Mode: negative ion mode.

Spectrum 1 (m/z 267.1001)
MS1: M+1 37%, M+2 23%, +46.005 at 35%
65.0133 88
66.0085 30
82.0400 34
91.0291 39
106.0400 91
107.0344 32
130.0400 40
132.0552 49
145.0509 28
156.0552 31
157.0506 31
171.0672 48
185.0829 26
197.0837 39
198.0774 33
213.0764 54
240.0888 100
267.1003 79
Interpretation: Neutral losses: HCN to 240.0888. Fragments with one fitting formula: 171.0672 C9H7N4-, 107.0344 C3H7O4-. RT = 11.0 min

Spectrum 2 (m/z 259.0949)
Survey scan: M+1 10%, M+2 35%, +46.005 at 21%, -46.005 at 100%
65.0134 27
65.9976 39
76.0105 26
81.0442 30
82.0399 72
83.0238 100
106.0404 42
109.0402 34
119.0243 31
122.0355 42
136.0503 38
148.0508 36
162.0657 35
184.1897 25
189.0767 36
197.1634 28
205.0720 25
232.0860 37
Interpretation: Best ion formula, uncertain: C11H11N6O2-. Another ion of the same compound would help confirm this. (p = 0.69). RT = 9.4 min.
Peak assignments: 205.0720 C9H9N4O2-; 189.0767 C9H9N4O-; 148.0508 C7H6N3O-; 136.0503 C6H6N3O-; 122.0355 C5H4N3O-; 109.0402 C5H5N2O-; 106.0404 C5H4N3-; 82.0399 C3H4N3-; 65.9976 C3NO-; 65.0134 C3HN2-

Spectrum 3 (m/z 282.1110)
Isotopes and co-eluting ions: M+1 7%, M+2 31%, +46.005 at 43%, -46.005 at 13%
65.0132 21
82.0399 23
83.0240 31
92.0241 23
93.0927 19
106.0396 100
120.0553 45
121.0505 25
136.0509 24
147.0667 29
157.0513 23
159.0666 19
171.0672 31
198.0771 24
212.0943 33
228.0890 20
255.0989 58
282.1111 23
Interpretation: Neutral losses: HCN to 255.0989. Fragments with one fitting formula: 171.0672 C9H7N4-, 159.0666 C8H7N4-, 157.0513 C8H5N4-, 147.0667 C7H7N4-. RT = 10.0 min

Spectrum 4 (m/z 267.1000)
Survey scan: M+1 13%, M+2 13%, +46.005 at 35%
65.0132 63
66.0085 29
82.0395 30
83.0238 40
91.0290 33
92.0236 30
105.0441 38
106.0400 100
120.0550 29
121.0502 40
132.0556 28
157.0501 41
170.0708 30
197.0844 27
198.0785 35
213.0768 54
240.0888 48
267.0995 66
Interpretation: Neutral losses: HCN to 240.0888. Fragments with one fitting formula: 157.0501 C7H9O4-. RT = 10.4 min

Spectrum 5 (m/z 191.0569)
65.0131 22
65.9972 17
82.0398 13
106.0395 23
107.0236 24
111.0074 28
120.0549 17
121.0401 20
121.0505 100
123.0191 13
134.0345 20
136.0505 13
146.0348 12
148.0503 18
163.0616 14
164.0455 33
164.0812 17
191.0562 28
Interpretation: Neutral losses: HCN to 164.0455. Fragments with one fitting formula: 164.0455 C7H6N3O2-, 163.0616 C7H7N4O-, 123.0191 C5H3N2O2-. The spectrum may be mixed. RT = 7.3 min

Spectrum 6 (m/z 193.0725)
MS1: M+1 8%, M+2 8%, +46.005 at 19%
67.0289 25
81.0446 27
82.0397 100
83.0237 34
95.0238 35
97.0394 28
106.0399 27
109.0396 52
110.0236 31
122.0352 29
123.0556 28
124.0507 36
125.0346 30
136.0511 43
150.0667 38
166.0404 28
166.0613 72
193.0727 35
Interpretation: Neutral losses: HCN to 166.0613, HNCO to 150.0667. Fragments with one fitting formula: 124.0507 C5H6N3O-, 123.0556 C6H7N2O-, 122.0352 C5H4N3O-. RT = 7.8 min

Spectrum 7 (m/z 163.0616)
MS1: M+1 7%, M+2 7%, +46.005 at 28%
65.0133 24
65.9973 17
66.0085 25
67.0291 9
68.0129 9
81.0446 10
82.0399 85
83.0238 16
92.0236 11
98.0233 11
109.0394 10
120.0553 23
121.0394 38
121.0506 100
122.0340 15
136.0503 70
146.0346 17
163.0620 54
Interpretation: Best ion formula, uncertain: C7H7N4O-. The call may need more than this one scan. (p = 0.55). RT = 4.4 min.
Peak assignments: 163.0620 C7H7N4O- precursor; 146.0346 C7H4N3O-; 136.0503 C6H6N3O-; 120.0553 C6H6N3-; 109.0394 C5H5N2O-; 83.0238 C3H3N2O-; 82.0399 C3H4N3-; 81.0446 C4H5N2-; 67.0291 C3H3N2-; 65.0133 C3HN2-

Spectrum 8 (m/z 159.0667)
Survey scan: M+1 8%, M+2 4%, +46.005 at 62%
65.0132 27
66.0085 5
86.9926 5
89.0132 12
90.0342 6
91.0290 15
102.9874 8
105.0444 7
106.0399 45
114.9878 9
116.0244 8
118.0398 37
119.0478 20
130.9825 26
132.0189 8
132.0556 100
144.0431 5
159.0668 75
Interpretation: Fragments with one fitting formula: 90.0342 C6H4N-. RT = 9.7 min

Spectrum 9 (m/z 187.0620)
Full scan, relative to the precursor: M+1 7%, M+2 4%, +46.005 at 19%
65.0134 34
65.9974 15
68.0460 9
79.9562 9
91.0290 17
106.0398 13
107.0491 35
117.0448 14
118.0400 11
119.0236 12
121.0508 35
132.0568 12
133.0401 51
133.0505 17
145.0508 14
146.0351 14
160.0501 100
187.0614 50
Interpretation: Neutral losses: HCN to 160.0501, C2H2O to 145.0508. Fragments with one fitting formula: 146.0351 C7H4N3O-, 133.0505 C5H9O4-. RT = 6.4 min

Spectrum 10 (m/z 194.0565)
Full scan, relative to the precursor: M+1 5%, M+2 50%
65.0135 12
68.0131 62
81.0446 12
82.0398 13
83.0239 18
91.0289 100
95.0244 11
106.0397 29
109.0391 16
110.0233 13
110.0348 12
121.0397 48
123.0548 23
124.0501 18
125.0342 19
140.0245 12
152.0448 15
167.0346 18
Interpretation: Neutral losses: C2H2O to 152.0448, 3 H2O to 140.0245, C5H7NO3 to 65.0135. Fragments with one fitting formula: 95.0244 C4H3N2O-. RT = 8.3 min

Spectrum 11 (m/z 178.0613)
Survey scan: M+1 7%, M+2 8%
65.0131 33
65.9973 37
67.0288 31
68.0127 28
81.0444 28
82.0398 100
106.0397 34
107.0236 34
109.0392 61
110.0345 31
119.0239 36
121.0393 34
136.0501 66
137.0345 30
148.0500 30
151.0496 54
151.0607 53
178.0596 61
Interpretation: Neutral losses: HCN to 151.0496, CH2O to 148.0500, C2H2O to 136.0501. RT = 10.6 min

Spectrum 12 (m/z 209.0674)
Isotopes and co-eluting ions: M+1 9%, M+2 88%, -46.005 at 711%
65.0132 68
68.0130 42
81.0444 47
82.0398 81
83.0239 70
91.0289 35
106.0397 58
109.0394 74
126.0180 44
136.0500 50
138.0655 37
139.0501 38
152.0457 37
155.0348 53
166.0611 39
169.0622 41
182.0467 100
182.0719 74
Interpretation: Neutral losses: HNCO to 166.0611, 3 H2O to 155.0348. Fragments with one fitting formula: 155.0348 C7H7O4-, 152.0457 C6H6N3O2-. RT = 9.7 min

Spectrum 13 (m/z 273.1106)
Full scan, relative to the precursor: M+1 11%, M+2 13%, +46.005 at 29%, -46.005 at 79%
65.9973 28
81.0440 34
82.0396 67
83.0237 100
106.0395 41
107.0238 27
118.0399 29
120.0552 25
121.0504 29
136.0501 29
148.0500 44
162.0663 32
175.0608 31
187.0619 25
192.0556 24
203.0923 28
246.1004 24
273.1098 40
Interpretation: Neutral losses: HCN to 246.1004. Fragments with one fitting formula: 162.0663 C8H8N3O-. RT = 10.3 min

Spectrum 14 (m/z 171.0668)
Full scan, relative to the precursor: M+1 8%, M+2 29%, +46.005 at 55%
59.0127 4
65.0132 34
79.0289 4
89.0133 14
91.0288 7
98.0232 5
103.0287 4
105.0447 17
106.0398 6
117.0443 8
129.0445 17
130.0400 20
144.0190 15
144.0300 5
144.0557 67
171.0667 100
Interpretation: Best ion formula, uncertain: C9H7N4-. The call may need more than this one scan. (p = 0.59). RT = 7.4 min.
Candidates for C9H8N4 [M-H]-, with the chance of each: 2-(2-phenylhydrazinyl)propanedinitrile, N#CC(C#N)NNc1ccccc1 (11%); CC(CC(C#N)C#N)C(C#N)C#N (in silico) (4%); 2-ethylpropane-1,1,3,3-tetracarbonitrile, CCC(C(C#N)C#N)C(C#N)C#N (3%); other (82%)
Peak assignments: 171.0667 C9H7N4- precursor; 144.0557 C8H6N3-; 130.0400 C7H4N3-; 129.0445 C8H5N2-; 106.0398 C5H4N3-; 105.0447 C6H5N2-; 79.0289 C4H3N2-

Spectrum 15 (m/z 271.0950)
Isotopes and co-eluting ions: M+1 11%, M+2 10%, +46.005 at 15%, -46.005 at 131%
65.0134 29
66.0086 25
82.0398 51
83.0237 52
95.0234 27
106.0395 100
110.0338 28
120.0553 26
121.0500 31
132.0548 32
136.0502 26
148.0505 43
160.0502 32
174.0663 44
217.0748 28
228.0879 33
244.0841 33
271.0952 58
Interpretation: Neutral losses: HCN to 244.0841, HNCO to 228.0879. Fragments with one fitting formula: 174.0663 C9H8N3O-. RT = 10.7 min

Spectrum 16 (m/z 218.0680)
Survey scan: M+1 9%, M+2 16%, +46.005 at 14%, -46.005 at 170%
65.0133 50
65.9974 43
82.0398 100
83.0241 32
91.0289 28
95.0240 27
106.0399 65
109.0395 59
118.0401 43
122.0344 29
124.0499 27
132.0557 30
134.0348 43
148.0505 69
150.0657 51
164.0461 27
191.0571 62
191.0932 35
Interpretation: Best ion formula, uncertain: C9H8N5O2-. (p = 0.60). RT = 8.3 min.
Peak assignments: 191.0571 C8H7N4O2-; 164.0461 C7H6N3O2-; 148.0505 C7H6N3O-; 134.0348 C6H4N3O-; 118.0401 C6H4N3-; 109.0395 C5H5N2O-; 106.0399 C5H4N3-; 95.0240 C4H3N2O-; 91.0289 C5H3N2-; 83.0241 C3H3N2O-; 82.0398 C3H4N3-; 65.9974 C3NO-; 65.0133 C3HN2-

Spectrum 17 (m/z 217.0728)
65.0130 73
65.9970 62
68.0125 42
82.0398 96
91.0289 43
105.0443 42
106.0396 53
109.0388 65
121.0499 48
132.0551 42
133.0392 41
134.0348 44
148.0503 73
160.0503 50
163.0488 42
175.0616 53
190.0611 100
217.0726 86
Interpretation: Best ion formula, uncertain: C10H9N4O2-. Another ion of the same compound would help confirm this. (p = 0.78) The spectrum may be mixed. RT = 8.4 min.
Peak assignments: 217.0726 C10H9N4O2- precursor; 190.0611 C9H8N3O2-; 175.0616 C8H7N4O-; 160.0503 C8H6N3O-; 148.0503 C7H6N3O-; 134.0348 C6H4N3O-; 91.0289 C5H3N2-; 82.0398 C3H4N3-

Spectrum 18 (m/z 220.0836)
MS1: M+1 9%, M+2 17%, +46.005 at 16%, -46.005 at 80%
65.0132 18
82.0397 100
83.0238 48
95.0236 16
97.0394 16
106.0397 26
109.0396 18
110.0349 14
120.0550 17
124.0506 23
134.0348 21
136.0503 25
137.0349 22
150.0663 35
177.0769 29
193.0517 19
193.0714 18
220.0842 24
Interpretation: The ion is C9H10N5O2-. (p = 0.94). RT = 10.1 min.
Peak assignments: 220.0842 C9H10N5O2- precursor; 193.0714 C8H9N4O2-; 177.0769 C8H9N4O-; 150.0663 C7H8N3O-; 137.0349 C6H5N2O2-; 136.0503 C6H6N3O-; 134.0348 C6H4N3O-; 124.0506 C5H6N3O-; 110.0349 C4H4N3O-; 109.0396 C5H5N2O-; 106.0397 C5H4N3-

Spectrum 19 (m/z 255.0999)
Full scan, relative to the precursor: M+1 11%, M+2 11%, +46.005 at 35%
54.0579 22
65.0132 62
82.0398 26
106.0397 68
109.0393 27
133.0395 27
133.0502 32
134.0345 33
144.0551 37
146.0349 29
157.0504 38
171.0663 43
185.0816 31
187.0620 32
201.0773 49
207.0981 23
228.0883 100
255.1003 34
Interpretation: Neutral losses: HCN to 228.0883. Fragments with one fitting formula: 157.0504 C7H9O4-, 133.0502 C5H9O4-. RT = 8.6 min

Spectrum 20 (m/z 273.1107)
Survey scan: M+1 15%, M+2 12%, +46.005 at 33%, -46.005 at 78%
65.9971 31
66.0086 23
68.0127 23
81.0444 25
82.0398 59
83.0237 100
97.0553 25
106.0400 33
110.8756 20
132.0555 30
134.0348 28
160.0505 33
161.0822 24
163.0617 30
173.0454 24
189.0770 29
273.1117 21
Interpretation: Fragments with one fitting formula: 173.0454 C7H9O5-, 161.0822 C8H9N4-. RT = 10.7 min

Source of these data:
Sample origin: Homo sapiens
Acquired on: Thermo Q Exactive HF hybrid Orbitrap
Study design: Targeted LC-MS/MS of short chain fatty acids in stool from children at high risk of peanut allergy. Stool was sampled in infancy and again in mid-childhood, and children were grouped by whether they developed peanut allergy by mid-childhood.
Time: mid-childhood
Method: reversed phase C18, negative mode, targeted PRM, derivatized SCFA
Material: stool
Clinical group: no peanut allergy
Sample: chromatography: Reversed phase; Acquity BEH C18 (150 x 2mm, 1.7um)
Project: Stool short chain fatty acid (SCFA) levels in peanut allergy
